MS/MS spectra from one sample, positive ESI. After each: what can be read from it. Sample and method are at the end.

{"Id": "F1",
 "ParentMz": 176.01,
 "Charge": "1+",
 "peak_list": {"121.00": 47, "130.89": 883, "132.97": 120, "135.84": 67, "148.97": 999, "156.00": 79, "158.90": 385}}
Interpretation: Likely inorganic or metal-containing ion. (p = 0.65). Observed at 73 s.

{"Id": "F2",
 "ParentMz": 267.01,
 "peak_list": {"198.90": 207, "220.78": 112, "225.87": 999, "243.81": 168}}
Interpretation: Likely inorganic or metal-containing ion. (p = 0.65). Observed at 73 s.

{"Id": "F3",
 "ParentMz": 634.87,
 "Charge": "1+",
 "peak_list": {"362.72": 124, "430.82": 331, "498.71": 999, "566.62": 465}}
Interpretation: Likely inorganic or metal-containing ion. (p = 0.65). Observed at 76 s.

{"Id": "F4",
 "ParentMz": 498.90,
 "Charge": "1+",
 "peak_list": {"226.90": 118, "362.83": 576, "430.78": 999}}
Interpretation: Likely inorganic or metal-containing ion. (p = 0.65). Observed at 77 s.

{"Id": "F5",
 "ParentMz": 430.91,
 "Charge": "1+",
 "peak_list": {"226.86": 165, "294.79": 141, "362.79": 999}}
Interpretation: Likely inorganic or metal-containing ion. (p = 0.65). Observed at 79 s.

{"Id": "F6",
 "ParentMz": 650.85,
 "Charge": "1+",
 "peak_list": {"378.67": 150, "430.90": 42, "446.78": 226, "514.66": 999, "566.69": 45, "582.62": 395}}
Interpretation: Likely inorganic or metal-containing ion. This scan alone may not settle the call. (p = 0.76). Observed at 80 s.

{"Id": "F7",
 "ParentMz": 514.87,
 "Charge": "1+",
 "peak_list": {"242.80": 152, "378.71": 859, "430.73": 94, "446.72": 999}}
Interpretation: Likely inorganic or metal-containing ion. (p = 0.65). Observed at 82 s.

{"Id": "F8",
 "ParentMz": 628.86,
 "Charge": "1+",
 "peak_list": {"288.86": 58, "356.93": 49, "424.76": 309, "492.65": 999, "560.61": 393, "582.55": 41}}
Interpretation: Likely inorganic or metal-containing ion. (p = 0.65). Observed at 84 s.

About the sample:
Source given for the study: sea water
Mass spectrometer: TSQ Vantage (Thermo Scientific)
Run details: material: surface seawater; setting: coastal bay, surface water; method: reverse phase LC, TSQ Vantage SRM, ESI
Study: MetaboLights MTBLS293 - GNPS Metabolites from surface seawater collected in Narragansett Bay
